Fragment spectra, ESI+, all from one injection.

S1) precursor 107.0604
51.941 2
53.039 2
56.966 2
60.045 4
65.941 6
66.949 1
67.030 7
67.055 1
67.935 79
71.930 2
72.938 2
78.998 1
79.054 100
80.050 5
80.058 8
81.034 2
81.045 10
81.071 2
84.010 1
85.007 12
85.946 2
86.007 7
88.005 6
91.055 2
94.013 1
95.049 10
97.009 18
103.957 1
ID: Tentative composition C6H7N2+. RT = 4 s

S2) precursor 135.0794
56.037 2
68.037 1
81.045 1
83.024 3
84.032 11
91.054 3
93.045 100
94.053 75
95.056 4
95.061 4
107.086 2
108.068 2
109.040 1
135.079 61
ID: Tentative composition C9H11O+. This scan alone may not settle the call. Some main peaks are unassigned, so the spectrum may be mixed. RT = 2 s

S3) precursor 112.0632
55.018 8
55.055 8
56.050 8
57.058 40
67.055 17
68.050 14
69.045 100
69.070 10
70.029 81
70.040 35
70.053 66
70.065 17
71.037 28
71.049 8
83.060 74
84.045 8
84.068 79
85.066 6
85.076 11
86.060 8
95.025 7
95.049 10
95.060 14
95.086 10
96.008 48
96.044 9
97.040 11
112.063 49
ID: Precursor loses CO to 84.068, C2H2O to 70.053. Small ions: 97.040 C4H5N2O+, 95.060 C5H7N2+, 84.045 C4H6NO+, 83.060 C4H7N2+, 70.065 C4H8N+, 70.029 C3H4NO+, 69.045 C3H5N2+, 68.050 C4H6N+, 67.055 C5H7+, 56.050 C3H6N+, 55.055 C4H7+, 55.018 C3H3O+. Often a marker: 70.065 (proline immonium); isomers are possible. No confident formula. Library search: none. RT = 3 s

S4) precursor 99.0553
53.039 1
54.035 1
55.019 3 C3H3O+ (CH4N2 lost)
55.055 11
56.037 22
56.050 9 C3H6N+ (HNCO lost)
57.041 3
57.045 19 C2H5N2+ (C2H2O lost)
57.071 2
58.029 9 C2H4NO+ (C2H3N lost)
58.066 3
59.061 3
69.034 2
69.058 1
70.066 3
71.049 33
72.045 43 C3H6NO+ (HCN lost)
72.082 4
73.048 1
79.055 3
81.070 11
82.030 4 C4H4NO+ (NH3 lost)
82.066 3
83.024 10 C3H3N2O+ (CH4 lost)
83.050 3
83.086 7
85.040 4 C3H5N2O+ (CH2 lost)
99.055 100 precursor
ID: Likely formula C4H6N2O ([M+H]+, ion C4H7N2O+). (p = 0.88). RT = 3 s

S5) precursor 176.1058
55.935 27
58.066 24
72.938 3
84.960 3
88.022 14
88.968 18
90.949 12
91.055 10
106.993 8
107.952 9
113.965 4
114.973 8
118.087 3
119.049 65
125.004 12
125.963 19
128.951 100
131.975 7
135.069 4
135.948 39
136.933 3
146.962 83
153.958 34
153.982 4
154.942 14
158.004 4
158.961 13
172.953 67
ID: Small ions: 58.066 C3H8N+. No confident formula. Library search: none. RT = 4 s

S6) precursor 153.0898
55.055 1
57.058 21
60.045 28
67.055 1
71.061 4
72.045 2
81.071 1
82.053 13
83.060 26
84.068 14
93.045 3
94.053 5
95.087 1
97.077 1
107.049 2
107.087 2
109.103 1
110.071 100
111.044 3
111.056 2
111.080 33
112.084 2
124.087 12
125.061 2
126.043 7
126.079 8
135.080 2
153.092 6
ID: Tentative composition C9H13O2+. RT = 3 s

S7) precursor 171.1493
55.055 6 C4H7+ (C5H12N2O lost)
57.071 1
60.045 1
69.071 4 C5H9+ (C4H10N2O lost)
72.045 50 C3H6NO+ (C6H13N lost)
73.048 1
81.071 1
83.050 1
83.086 18 C6H11+ (C3H8N2O lost)
84.082 1
86.097 1
89.071 78 C3H9N2O+ (C6H10 lost)
90.075 3
97.066 1
97.102 1
98.061 2
99.045 2
111.045 1
125.098 1
126.056 2
126.093 2
126.130 1
130.051 1
130.088 1
130.968 1
145.066 1
148.979 4
171.149 100 precursor
ID: Likely formula C9H18N2O ([M+H]+, ion C9H19N2O+). (p = 0.88). RT = 3 s.
Possible structures for C9H18N2O [M+H]+ (probability): 3-Cyclohexyl-1,1-dimethylurea, CN(C)C(=O)NC1CCCCC1: 0.14; none of these: 0.86

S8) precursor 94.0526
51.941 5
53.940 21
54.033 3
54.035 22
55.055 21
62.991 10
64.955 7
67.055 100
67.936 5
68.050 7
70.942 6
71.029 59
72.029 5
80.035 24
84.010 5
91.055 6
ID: Small ions: 54.035 C3H4N+. No confident formula. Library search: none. RT = 4 s

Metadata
Sample origin: Mus musculus
Mass spectrometer: Q-Exactive
Preparation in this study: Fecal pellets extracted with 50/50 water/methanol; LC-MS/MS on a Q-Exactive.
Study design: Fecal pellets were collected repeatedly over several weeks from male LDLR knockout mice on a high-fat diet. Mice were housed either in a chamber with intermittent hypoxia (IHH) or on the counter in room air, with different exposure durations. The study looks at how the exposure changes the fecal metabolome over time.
Run details: setting: In chamber; treatment: intermittent hypoxia (IHH); latitude and longitude as deposited: 32.84 N, 117.26 W; cage: 2; extract: 50/50 water/methanol; material: feces; dose: 8 weeks; time: collection 16; genotype: LDLR knockout; medium: high-fat diet
Data set: Mouse Fecal Metabolites
